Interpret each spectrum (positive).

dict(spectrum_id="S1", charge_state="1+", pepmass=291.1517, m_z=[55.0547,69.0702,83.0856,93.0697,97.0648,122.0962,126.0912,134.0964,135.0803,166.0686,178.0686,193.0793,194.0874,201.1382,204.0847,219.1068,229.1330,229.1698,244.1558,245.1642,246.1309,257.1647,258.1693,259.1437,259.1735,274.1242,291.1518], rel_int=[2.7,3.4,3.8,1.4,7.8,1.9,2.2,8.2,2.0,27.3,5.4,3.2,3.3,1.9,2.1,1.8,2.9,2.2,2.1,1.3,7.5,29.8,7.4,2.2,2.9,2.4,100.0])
Ion C16H23N2OS+, likely [M+H]+ of C16H22N2OS; structure open. Observed at 201 s.
Peak formulas, by exact mass: 55.0547 C4H7+; 69.0702 C5H9+; 83.0856 C6H11+; 93.0697 C7H9+; 97.0648 C6H9O+; 122.0962 C8H12N+; 126.0912 C7H12NO+; 134.0964 C9H12N+; 135.0803 C9H11O+; 166.0686 C9H12NS+; 178.0686 C10H12NS+; 193.0793 C10H13N2S+; 194.0874 C10H14N2S+•; 201.1382 C13H17N2+; 204.0847 C12H14NS+; 229.1330 C14H17N2O+; 229.1698 C15H21N2+; 245.1642 C15H21N2O+; 246.1309 C15H20NS+; 257.1647 C16H21N2O+; 291.1518 C16H23N2OS+ (precursor)

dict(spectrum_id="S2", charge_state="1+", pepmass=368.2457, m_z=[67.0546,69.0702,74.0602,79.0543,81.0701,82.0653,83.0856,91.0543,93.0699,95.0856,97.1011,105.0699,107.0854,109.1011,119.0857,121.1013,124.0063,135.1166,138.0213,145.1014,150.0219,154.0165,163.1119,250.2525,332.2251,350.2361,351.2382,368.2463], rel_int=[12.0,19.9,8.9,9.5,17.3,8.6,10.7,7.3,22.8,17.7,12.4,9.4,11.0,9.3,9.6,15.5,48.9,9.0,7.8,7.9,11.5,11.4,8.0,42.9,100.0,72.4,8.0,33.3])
Candidate ion formulas, none certain: C19H35N3O2P+ (score 0.80, explains 100%). The first would be C19H34N3O2P as [M+H]+. Precursor loses H2O to 350.2361, 2 H2O to 332.2251. Low-mass fragments fit 163.1119 C11H15O+, 145.1014 C11H13+, 135.1166 C10H15+, 121.1013 C9H13+, 119.0857 C9H11+, 109.1011 C8H13+, 107.0854 C8H11+, 105.0699 C8H9+, 97.1011 C7H13+, 95.0856 C7H11+, 93.0699 C7H9+, 91.0543 C7H7+, 83.0856 C6H11+, 82.0653 C5H8N+, 81.0701 C6H9+, 79.0543 C6H7+, 74.0602 C3H8NO+, 69.0702 C5H9+, 67.0546 C5H7+. Observed at 216 s.

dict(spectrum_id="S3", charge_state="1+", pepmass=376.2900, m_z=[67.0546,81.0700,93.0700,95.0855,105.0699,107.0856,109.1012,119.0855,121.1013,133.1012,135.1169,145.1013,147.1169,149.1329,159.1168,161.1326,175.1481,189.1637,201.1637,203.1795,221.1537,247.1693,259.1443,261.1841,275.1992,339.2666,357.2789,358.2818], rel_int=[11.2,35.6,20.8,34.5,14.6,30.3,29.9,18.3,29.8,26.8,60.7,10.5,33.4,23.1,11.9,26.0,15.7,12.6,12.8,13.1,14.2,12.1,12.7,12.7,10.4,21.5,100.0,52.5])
Low-mass fragments fit 161.1326 C12H17+, 159.1168 C12H15+, 149.1329 C11H17+, 147.1169 C11H15+, 145.1013 C11H13+, 135.1169 C10H15+, 133.1012 C10H13+, 121.1013 C9H13+, 119.0855 C9H11+, 109.1012 C8H13+, 107.0856 C8H11+, 105.0699 C8H9+, 95.0855 C7H11+, 93.0700 C7H9+, 81.0700 C6H9+, 67.0546 C5H7+. Observed at 218 s.

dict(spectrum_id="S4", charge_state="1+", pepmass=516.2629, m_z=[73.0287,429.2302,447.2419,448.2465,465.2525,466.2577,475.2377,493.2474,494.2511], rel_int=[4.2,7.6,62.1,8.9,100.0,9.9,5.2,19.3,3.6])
Candidate ion formulas, none certain: C25H42NO8S+ (score 0.67, explains 85%). Under C25H42NO8S+: fragment formulas: 475.2377 C23H39O8S+, 447.2419 C22H39O7S+, 429.2302 C22H37O6S+, 73.0287 C3H5O2+. Observed at 218 s.

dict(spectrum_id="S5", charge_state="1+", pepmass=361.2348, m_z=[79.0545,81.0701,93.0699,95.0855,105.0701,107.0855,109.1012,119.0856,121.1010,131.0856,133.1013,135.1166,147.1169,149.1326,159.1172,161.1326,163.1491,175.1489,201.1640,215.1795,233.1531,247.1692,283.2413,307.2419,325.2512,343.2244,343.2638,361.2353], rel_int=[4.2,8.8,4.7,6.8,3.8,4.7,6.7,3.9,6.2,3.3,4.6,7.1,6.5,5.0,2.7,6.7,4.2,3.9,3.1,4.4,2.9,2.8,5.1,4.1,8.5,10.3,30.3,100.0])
Tentative composition C20H34NaO4+. Observed at 223 s.
Peak formulas, by exact mass: 79.0545 C6H7+; 81.0701 C6H9+; 93.0699 C7H9+; 95.0855 C7H11+; 105.0701 C8H9+; 107.0855 C8H11+; 109.1012 C8H13+; 119.0856 C9H11+; 121.1010 C9H13+; 131.0856 C10H11+; 133.1013 C10H13+; 135.1166 C10H15+; 147.1169 C11H15+; 149.1326 C11H17+; 159.1172 C12H15+; 161.1326 C12H17+; 163.1491 C12H19+; 175.1489 C13H19+; 201.1640 C15H21+; 215.1795 C16H23+; 233.1531 C15H21O2+; 247.1692 C16H23O2+; 343.2244 C20H32NaO3+; 361.2353 C20H34NaO4+ (precursor)

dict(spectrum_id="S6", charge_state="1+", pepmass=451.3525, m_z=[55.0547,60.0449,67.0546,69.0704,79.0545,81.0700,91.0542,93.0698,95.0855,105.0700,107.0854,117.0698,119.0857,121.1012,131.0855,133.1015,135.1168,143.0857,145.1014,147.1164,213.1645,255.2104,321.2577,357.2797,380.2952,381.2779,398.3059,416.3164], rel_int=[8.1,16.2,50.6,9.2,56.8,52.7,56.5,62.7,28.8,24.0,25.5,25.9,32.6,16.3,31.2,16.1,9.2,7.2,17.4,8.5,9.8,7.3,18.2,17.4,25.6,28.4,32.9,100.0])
Ion C26H47N2O4+, likely [M+NH4]+ of C26H43NO4; structure open. Observed at 231 s.
Peak formulas, by exact mass: 55.0547 C4H7+; 60.0449 C2H6NO+; 67.0546 C5H7+; 69.0704 C5H9+; 79.0545 C6H7+; 81.0700 C6H9+; 91.0542 C7H7+; 93.0698 C7H9+; 95.0855 C7H11+; 105.0700 C8H9+; 107.0854 C8H11+; 117.0698 C9H9+; 119.0857 C9H11+; 121.1012 C9H13+; 131.0855 C10H11+; 133.1015 C10H13+; 135.1168 C10H15+; 143.0857 C11H11+; 145.1014 C11H13+; 147.1164 C11H15+; 213.1645 C16H21+; 321.2577 C24H33+; 357.2797 C24H37O2+; 380.2952 C26H38NO+; 398.3059 C26H40NO2+; 416.3164 C26H42NO3+

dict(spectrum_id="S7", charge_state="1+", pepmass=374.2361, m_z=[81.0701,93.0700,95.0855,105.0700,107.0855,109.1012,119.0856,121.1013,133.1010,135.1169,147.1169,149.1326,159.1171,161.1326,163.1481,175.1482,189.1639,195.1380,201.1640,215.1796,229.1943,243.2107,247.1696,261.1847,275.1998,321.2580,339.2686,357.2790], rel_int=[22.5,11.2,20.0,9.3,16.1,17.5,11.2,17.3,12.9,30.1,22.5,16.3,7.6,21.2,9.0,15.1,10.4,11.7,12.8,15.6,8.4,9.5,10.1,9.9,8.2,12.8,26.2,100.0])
Low-mass fragments fit 163.1481 C12H19+, 161.1326 C12H17+, 159.1171 C12H15+, 149.1326 C11H17+, 147.1169 C11H15+, 135.1169 C10H15+, 133.1010 C10H13+, 121.1013 C9H13+, 119.0856 C9H11+, 109.1012 C8H13+, 107.0855 C8H11+, 105.0700 C8H9+, 95.0855 C7H11+, 93.0700 C7H9+, 81.0701 C6H9+. Observed at 238 s.

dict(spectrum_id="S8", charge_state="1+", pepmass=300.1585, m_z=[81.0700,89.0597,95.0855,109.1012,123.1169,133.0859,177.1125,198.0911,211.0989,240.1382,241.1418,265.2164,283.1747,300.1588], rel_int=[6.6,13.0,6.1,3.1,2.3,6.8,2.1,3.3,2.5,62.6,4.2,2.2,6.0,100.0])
Tentative composition C18H22NO3+. Observed at 249 s.
Peak formulas, by exact mass: 81.0700 C6H9+; 95.0855 C7H11+; 109.1012 C8H13+; 198.0911 C13H12NO+; 240.1382 C16H18NO+; 300.1588 C18H22NO3+ (precursor)

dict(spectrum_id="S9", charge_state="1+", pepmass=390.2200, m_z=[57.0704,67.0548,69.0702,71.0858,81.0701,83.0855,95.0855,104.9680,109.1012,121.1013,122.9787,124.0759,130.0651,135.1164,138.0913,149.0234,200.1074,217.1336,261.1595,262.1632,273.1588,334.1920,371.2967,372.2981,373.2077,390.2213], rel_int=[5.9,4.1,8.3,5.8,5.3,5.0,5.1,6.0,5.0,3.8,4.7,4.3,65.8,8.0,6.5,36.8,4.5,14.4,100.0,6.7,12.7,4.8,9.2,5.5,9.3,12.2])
Low-mass fragments fit 138.0913 C8H12NO+, 135.1164 C10H15+, 130.0651 C9H8N+, 95.0855 C7H11+, 83.0855 C6H11+, 81.0701 C6H9+, 71.0858 C5H11+, 69.0702 C5H9+, 57.0704 C4H9+. Commonly read as 130.0651 (indole methylene), though other structures fit. Observed at 261 s.

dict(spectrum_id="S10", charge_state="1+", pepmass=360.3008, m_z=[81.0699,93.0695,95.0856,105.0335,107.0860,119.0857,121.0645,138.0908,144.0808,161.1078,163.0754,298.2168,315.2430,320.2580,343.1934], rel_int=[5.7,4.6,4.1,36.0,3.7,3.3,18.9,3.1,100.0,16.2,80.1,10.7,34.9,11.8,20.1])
Precursor loses C2H7N to 315.2430. Low-mass fragments fit 161.1078 C10H13N2+, 144.0808 C10H10N+, 81.0699 C6H9+. Observed at 271 s.

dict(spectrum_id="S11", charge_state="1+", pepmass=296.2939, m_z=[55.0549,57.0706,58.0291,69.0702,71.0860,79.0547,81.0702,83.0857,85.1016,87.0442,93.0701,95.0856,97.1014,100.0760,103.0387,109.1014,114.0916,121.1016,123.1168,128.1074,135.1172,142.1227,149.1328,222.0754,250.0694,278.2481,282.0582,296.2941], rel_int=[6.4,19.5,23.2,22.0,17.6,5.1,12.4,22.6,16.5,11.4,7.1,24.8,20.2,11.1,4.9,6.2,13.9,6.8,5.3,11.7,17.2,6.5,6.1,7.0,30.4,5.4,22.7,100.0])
Tentative composition C19H38NO+. The call may need more than this one scan. Observed at 274 s.
Peak formulas, by exact mass: 55.0549 C4H7+; 57.0706 C4H9+; 58.0291 C2H4NO+; 69.0702 C5H9+; 71.0860 C5H11+; 79.0547 C6H7+; 81.0702 C6H9+; 83.0857 C6H11+; 85.1016 C6H13+; 93.0701 C7H9+; 95.0856 C7H11+; 97.1014 C7H13+; 100.0760 C5H10NO+; 109.1014 C8H13+; 114.0916 C6H12NO+; 121.1016 C9H13+; 123.1168 C9H15+; 128.1074 C7H14NO+; 135.1172 C10H15+; 142.1227 C8H16NO+; 149.1328 C11H17+; 296.2941 C19H38NO+ (precursor)

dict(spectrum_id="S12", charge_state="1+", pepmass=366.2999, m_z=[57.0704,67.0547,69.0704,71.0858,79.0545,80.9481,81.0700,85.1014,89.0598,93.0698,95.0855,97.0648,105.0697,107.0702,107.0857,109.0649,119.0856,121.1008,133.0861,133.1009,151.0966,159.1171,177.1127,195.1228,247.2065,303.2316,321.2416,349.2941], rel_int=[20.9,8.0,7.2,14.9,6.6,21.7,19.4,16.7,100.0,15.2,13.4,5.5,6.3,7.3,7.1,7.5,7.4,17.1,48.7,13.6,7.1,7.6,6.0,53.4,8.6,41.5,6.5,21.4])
Tentative composition C22H40NO3+. Observed at 282 s.
Peak formulas, by exact mass: 57.0704 C4H9+; 67.0547 C5H7+; 69.0704 C5H9+; 71.0858 C5H11+; 79.0545 C6H7+; 81.0700 C6H9+; 85.1014 C6H13+; 93.0698 C7H9+; 95.0855 C7H11+; 97.0648 C6H9O+; 105.0697 C8H9+; 107.0702 C4H11O3+; 107.0857 C8H11+; 109.0649 C7H9O+; 119.0856 C9H11+; 121.1008 C9H13+; 133.1009 C10H13+; 159.1171 C12H15+; 247.2065 C17H27O+; 303.2316 C20H31O2+; 321.2416 C20H33O3+

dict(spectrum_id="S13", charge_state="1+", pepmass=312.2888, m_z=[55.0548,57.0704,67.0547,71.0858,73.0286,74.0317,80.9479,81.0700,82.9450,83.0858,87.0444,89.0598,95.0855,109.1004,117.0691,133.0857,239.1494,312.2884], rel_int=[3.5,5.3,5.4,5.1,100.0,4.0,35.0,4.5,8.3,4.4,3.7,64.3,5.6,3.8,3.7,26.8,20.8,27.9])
Tentative composition C19H38NO2+. Observed at 283 s.
Peak formulas, by exact mass: 57.0704 C4H9+; 67.0547 C5H7+; 71.0858 C5H11+; 73.0286 C3H5O2+; 81.0700 C6H9+; 83.0858 C6H11+; 95.0855 C7H11+; 312.2884 C19H38NO2+ (precursor)

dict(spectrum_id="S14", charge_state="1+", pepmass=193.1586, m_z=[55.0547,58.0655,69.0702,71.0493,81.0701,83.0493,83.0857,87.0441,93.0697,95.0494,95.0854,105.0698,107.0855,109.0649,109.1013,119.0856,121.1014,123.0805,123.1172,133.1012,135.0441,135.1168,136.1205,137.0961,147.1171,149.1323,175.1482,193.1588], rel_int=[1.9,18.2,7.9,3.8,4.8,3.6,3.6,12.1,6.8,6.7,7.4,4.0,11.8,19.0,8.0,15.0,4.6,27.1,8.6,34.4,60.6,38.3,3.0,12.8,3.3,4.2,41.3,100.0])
Composition C13H21O+; not identified further. Observed at 293 s.
Peak formulas, by exact mass: 69.0702 C5H9+; 71.0493 C4H7O+; 81.0701 C6H9+; 83.0493 C5H7O+; 83.0857 C6H11+; 93.0697 C7H9+; 95.0494 C6H7O+; 95.0854 C7H11+; 105.0698 C8H9+; 107.0855 C8H11+; 109.0649 C7H9O+; 109.1013 C8H13+; 119.0856 C9H11+; 121.1014 C9H13+; 123.0805 C8H11O+; 123.1172 C9H15+; 133.1012 C10H13+; 135.1168 C10H15+; 137.0961 C9H13O+; 147.1171 C11H15+; 149.1323 C11H17+; 175.1482 C13H19+; 193.1588 C13H21O+ (precursor)

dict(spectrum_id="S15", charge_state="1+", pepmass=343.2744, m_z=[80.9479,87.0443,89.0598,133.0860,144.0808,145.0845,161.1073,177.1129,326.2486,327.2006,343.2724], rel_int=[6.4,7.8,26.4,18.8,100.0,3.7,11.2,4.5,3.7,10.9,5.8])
Low-mass fragments fit 161.1073 C10H13N2+, 144.0808 C10H10N+, 133.0860 C6H13O3+, 89.0598 C4H9O2+, 87.0443 C4H7O2+. Commonly read as 133.0860 (polyethylene glycol unit), 89.0598 (polyethylene glycol unit), though other structures fit. Observed at 298 s.

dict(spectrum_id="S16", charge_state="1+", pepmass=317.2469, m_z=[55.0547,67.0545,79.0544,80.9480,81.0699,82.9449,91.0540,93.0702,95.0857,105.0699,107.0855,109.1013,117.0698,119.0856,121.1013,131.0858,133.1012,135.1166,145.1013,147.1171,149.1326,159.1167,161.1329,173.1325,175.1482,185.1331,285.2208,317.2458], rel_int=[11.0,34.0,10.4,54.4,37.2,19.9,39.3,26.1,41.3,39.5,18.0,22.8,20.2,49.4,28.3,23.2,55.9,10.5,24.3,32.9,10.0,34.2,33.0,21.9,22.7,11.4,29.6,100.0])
A weak lead: FA 20:5 methyl ester, C21H32O2, [M+H]+. Observed at 300 s.
Peak formulas, by exact mass: 55.0547 C4H7+; 67.0545 C5H7+; 79.0544 C6H7+; 81.0699 C6H9+; 91.0540 C7H7+; 93.0702 C7H9+; 95.0857 C7H11+; 105.0699 C8H9+; 107.0855 C8H11+; 109.1013 C8H13+; 117.0698 C9H9+; 119.0856 C9H11+; 121.1013 C9H13+; 131.0858 C10H11+; 133.1012 C10H13+; 135.1166 C10H15+; 145.1013 C11H13+; 147.1171 C11H15+; 149.1326 C11H17+; 159.1167 C12H15+; 161.1329 C12H17+; 173.1325 C13H17+; 175.1482 C13H19+; 185.1331 C14H17+; 285.2208 C20H29O+; 317.2458 C21H33O2+ (precursor)

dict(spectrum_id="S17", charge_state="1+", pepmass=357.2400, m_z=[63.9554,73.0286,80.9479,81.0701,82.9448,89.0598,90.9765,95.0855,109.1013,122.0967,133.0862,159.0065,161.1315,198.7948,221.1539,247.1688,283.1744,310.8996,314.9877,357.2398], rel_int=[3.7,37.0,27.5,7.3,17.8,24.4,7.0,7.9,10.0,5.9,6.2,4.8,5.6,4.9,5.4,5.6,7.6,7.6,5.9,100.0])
Tentative composition C21H34NaO3+. This scan alone may not settle the call. Observed at 321 s.
Structure candidates for C21H34O3 [M+Na]+, most likely first: 5alpha-pregnan-3alpha,11beta-diol-20-one, CC(=O)C1CCC2C3CCC4CC(O)CCC4(C)C3C(O)CC12C: 5%; CC(=O)C1CCC2C3CC(O)C4CC(O)CCC4(C)C3CCC12C: 5%; CC(=O)C1(O)CCC2C3CCC4CC(O)CCC4(C)C3CCC21C: 4%; none of these: 86%
Peak formulas, by exact mass: 73.0286 C3H5O2+; 81.0701 C6H9+; 95.0855 C7H11+; 109.1013 C8H13+; 161.1315 C12H17+; 221.1539 C14H21O2+; 247.1688 C16H23O2+; 357.2398 C21H34NaO3+ (precursor)

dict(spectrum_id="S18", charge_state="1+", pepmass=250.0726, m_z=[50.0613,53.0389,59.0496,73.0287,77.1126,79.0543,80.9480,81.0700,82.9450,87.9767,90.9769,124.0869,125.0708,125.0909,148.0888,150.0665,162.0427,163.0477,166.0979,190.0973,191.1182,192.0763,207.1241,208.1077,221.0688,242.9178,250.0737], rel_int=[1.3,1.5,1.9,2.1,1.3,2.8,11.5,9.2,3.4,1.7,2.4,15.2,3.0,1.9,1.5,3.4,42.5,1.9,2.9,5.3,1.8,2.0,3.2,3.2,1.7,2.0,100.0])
Low-mass fragments fit 124.0869 C6H10N3+, 81.0700 C6H9+, 79.0543 C6H7+. Observed at 350 s.

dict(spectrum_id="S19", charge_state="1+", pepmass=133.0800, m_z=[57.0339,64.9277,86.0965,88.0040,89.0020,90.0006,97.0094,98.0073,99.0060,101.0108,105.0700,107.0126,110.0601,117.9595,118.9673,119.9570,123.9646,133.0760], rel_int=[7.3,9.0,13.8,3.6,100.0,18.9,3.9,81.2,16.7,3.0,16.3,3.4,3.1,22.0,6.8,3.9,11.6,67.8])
Low-mass fragments fit 86.0965 C5H12N+. Observed at 448 s.

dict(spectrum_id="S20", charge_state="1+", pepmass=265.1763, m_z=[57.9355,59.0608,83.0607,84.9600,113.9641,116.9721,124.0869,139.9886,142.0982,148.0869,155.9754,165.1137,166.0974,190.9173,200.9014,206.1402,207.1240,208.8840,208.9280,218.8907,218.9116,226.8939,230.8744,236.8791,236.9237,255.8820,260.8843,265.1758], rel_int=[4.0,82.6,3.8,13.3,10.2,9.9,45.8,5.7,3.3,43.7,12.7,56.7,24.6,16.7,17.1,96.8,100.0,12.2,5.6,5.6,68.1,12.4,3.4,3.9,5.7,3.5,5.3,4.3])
Tentative composition C12H21N6O+. Another ion of the same compound would help confirm this. Observed at 494 s.
Peak formulas, by exact mass: 59.0608 C2H7N2+; 124.0869 C6H10N3+; 148.0869 C8H10N3+; 165.1137 C8H13N4+; 166.0974 C8H12N3O+; 206.1402 C10H16N5+; 207.1240 C10H15N4O+; 265.1758 C12H21N6O+ (precursor)

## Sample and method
Source given for the study: environmental samples
Instrument: Q Exactive
Preparation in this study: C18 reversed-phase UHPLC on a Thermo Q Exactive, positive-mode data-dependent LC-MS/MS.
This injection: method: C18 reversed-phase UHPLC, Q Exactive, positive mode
Project: EMP 500 Metabolomics
